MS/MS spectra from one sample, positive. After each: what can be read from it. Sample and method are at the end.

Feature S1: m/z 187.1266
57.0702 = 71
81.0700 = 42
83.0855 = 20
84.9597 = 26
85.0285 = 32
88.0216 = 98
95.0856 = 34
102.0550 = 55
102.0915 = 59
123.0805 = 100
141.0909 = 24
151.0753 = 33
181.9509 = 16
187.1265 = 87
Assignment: Ion formula probably C9H19N2S+. This spectrum alone may not be enough to confirm it. Some main peaks are unassigned, so the spectrum may be mixed. RT = 4.4 min

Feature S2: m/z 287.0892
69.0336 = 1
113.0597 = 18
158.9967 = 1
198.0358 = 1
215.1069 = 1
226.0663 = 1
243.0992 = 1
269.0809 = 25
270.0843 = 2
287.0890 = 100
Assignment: Composition C14H16NaO5+; not identified further. Another ion of the same compound would help confirm this. RT = 4.3 min

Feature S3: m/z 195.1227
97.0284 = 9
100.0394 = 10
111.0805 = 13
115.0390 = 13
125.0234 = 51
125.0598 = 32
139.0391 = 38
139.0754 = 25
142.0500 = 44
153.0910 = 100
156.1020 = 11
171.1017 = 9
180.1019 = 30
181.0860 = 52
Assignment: Ion formula probably C8H19O5+. May be an in-source fragment. Some main peaks are unassigned, so the spectrum may be mixed. RT = 4.6 min

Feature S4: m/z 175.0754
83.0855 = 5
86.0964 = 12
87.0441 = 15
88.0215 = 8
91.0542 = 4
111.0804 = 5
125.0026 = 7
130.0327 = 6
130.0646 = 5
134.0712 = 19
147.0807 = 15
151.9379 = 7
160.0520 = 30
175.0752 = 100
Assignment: Neutral losses: CO to 147.0807. By mass alone: 134.0712 C7H8N3+, 111.0804 C7H11O+, 91.0542 C7H7+, 86.0964 C5H12N+. RT = 4.5 min

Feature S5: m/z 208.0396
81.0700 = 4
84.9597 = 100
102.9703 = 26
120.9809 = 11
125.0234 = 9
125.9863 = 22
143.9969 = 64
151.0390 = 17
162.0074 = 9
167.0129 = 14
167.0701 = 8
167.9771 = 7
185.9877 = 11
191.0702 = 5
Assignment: Probably not a sample metabolite as such: calcium adduct ion, CaC7H10N3O2+. (p = 0.63). RT = 4.0 min

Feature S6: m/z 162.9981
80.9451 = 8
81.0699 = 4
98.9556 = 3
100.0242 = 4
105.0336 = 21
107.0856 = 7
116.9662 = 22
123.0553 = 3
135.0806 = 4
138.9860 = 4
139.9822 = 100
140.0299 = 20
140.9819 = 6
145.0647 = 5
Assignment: Reads as inorganic or metal-containing ion. This scan alone may not settle the call. (p = 0.78). RT = 4.3 min

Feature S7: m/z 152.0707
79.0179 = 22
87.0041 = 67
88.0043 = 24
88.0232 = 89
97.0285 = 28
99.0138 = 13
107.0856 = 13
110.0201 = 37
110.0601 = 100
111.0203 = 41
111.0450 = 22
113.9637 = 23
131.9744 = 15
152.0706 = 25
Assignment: Ion C8H10NO2+, likely [M+H]+ of C8H9NO2; structure open. Some main peaks are unassigned, so the spectrum may be mixed. RT = 4.6 min

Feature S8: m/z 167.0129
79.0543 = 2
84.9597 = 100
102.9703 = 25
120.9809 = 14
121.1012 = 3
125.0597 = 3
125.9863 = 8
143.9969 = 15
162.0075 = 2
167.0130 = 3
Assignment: Reads as inorganic or metal-containing ion. (p = 0.80). RT = 4.4 min

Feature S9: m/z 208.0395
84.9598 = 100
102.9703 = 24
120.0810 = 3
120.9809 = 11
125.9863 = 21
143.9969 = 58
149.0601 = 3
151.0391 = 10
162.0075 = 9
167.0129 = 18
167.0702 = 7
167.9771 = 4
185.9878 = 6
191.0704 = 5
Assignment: Probably not a sample metabolite as such: calcium adduct ion, CaC7H10N3O2+. (p = 0.63). RT = 4.6 min

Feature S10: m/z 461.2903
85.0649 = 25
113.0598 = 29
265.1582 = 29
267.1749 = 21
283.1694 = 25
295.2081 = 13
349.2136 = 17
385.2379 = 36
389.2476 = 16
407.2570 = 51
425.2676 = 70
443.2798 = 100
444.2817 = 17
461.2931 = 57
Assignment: Neutral losses: H2O to 443.2798. By mass alone: 113.0598 C6H9O2+, 85.0649 C5H9O+. RT = 4.5 min

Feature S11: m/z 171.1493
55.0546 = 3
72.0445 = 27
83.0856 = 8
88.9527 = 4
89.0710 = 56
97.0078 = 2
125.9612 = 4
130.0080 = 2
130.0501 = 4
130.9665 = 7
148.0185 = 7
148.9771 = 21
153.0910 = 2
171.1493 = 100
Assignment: Ion C9H19N2O+, likely [M+H]+ of C9H18N2O; structure open. (p = 0.86). RT = 4.5 min.
Peaks: 55.0546 C4H7+; 72.0445 C3H6NO+; 83.0856 C6H11+; 89.0710 C3H9N2O+; 171.1493 C9H19N2O+ (precursor)
Ranked candidates for C9H18N2O [M+H]+: 3-Cyclohexyl-1,1-dimethylurea, CN(C)C(=O)NC1CCCCC1 (0.48); other (0.52)

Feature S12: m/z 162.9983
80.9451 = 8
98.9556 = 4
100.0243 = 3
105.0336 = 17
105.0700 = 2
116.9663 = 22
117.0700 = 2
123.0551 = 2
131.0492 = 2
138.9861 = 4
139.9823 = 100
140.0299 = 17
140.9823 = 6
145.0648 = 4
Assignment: Reads as inorganic or metal-containing ion. This scan alone may not settle the call. (p = 0.78). RT = 4.0 min

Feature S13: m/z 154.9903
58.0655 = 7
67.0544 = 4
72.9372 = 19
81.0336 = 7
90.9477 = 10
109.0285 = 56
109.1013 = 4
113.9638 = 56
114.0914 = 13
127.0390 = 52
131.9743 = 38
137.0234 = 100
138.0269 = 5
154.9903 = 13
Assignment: Probably not a sample metabolite as such: iron adduct ion, FeC4H7N2O+. This scan alone may not settle the call. (p = 0.91). RT = 4.1 min

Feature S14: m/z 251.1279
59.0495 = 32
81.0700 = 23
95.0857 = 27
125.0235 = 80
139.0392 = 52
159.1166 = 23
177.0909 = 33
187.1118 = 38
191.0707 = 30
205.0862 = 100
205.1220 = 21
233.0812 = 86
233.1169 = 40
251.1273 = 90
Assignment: Ion C14H19O4+, likely [M+H]+ of C14H18O4; structure open. (p = 0.82). RT = 4.0 min.
Peaks: 59.0495 C3H7O+; 81.0700 C6H9+; 95.0857 C7H11+; 125.0235 C6H5O3+; 139.0392 C7H7O3+; 159.1166 C12H15+; 177.0909 C11H13O2+; 187.1118 C13H15O+; 191.0707 C11H11O3+; 205.0862 C12H13O3+; 205.1220 C13H17O2+; 233.1169 C14H17O3+; 251.1273 C14H19O4+ (precursor)

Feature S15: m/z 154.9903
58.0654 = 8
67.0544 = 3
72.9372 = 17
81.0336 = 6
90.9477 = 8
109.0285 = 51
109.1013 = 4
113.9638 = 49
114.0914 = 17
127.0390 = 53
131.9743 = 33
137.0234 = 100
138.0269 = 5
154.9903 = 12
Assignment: Probably not a sample metabolite as such: iron adduct ion, FeC4H7N2O+. This scan alone may not settle the call. (p = 0.91). RT = 4.4 min

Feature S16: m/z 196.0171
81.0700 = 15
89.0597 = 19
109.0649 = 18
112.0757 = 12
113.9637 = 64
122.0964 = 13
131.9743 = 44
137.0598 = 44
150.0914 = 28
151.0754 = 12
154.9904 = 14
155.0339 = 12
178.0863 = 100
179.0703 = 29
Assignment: No annotation. RT = 4.1 min

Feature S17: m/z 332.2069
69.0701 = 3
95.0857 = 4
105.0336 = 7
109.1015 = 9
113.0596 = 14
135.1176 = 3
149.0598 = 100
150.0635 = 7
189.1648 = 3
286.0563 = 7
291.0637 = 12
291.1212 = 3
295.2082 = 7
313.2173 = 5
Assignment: Ion C16H30NO6+, likely [M+NH4]+ of C16H26O6; structure open. This scan alone may not settle the call. (p = 0.79). RT = 4.2 min.
Peaks: 95.0857 C7H11+; 105.0336 C7H5O+; 109.1015 C8H13+; 113.0596 C6H9O2+; 149.0598 C9H9O2+

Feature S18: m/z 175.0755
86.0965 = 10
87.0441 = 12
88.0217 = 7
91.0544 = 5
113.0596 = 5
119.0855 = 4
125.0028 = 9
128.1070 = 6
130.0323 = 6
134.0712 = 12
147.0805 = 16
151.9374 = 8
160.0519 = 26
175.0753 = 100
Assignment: Neutral losses: CO to 147.0805. By mass alone: 134.0712 C7H8N3+, 128.1070 C7H14NO+, 119.0855 C9H11+, 91.0544 C7H7+, 86.0965 C5H12N+. RT = 4.1 min

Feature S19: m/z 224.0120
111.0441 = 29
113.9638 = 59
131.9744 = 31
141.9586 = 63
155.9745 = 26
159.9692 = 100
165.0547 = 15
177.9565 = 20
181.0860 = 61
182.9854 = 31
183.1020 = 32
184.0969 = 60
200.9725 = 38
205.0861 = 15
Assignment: Probably not a sample metabolite as such: iron adduct ion, FeC7H10N3O2+. (p = 0.90). RT = 4.3 min

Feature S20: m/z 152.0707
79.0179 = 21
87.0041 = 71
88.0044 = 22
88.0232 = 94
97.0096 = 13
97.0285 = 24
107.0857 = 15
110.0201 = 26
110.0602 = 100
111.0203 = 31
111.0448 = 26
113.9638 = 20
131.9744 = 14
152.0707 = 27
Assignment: Ion C8H10NO2+, likely [M+H]+ of C8H9NO2; structure open. Some main peaks are unassigned, so the spectrum may be mixed. RT = 4.0 min

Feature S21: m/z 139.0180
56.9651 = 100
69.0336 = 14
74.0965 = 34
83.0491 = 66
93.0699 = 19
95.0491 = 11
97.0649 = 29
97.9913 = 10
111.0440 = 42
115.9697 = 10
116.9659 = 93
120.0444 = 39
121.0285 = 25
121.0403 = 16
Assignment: Probably not a sample metabolite as such: calcium adduct ion, CaC4H7N2O+. This scan alone may not settle the call. (p = 0.77). RT = 4.2 min

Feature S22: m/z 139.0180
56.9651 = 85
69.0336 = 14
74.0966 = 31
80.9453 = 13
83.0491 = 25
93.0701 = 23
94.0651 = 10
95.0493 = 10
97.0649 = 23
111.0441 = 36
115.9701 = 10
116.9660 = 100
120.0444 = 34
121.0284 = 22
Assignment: Probably not a sample metabolite as such: calcium adduct ion, CaC4H7N2O+. This scan alone may not settle the call. (p = 0.77). RT = 4.1 min

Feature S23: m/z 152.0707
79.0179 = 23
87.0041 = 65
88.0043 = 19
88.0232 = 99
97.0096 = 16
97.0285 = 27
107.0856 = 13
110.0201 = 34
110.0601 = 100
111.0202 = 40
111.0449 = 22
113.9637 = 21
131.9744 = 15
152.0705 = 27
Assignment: Ion C8H10NO2+, likely [M+H]+ of C8H9NO2; structure open. Some main peaks are unassigned, so the spectrum may be mixed. RT = 4.4 min

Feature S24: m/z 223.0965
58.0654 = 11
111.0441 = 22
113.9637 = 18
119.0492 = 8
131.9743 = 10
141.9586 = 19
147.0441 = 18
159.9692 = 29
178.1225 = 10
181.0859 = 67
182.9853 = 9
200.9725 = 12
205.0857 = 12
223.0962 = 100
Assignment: Ion C12H15O4+, likely [M+H]+ of C12H14O4; structure open. This scan alone may not settle the call. (p = 0.92). RT = 4.2 min.
Peaks: 111.0441 C6H7O2+; 119.0492 C8H7O+; 147.0441 C9H7O2+; 181.0859 C10H13O3+; 205.0857 C12H13O3+; 223.0962 C12H15O4+ (precursor)

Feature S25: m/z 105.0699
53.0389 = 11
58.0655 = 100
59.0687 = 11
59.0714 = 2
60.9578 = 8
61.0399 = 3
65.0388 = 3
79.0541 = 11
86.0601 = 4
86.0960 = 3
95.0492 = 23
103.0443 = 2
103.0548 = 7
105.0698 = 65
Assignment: Composition C8H9+; not identified further. RT = 4.3 min

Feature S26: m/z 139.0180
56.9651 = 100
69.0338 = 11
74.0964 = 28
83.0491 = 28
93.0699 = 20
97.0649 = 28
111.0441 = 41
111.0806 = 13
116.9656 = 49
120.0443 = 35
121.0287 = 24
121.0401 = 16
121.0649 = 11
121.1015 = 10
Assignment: Probably not a sample metabolite as such: calcium adduct ion, CaC4H7N2O+. This scan alone may not settle the call. (p = 0.77). RT = 4.6 min

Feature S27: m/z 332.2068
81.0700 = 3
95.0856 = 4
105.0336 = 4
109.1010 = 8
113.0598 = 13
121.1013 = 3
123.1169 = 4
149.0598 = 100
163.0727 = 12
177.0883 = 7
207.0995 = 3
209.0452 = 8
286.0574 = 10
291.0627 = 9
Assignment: Ion C16H30NO6+, likely [M+NH4]+ of C16H26O6; structure open. This scan alone may not settle the call. (p = 0.79). RT = 4.5 min.
Peaks: 105.0336 C7H5O+; 109.1010 C8H13+; 113.0598 C6H9O2+; 149.0598 C9H9O2+

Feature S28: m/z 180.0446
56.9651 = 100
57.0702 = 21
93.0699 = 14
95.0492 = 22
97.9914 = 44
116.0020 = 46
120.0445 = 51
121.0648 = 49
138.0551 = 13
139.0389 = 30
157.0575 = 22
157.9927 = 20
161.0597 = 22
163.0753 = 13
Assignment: Unassigned. RT = 4.1 min

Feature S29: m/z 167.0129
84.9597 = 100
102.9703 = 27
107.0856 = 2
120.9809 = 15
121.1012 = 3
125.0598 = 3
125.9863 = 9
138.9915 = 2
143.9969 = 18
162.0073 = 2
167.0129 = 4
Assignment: Reads as inorganic or metal-containing ion. (p = 0.80). RT = 4.6 min

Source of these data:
Organism or sample type: Alternaria
Mass spectrometer: Q Exactive
Method: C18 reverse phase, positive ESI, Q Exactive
Extract: ethyl acetate
Time: 3 weeks
Material: fungal culture extract
Data set: Chemical and Genetic Fungal Diversity
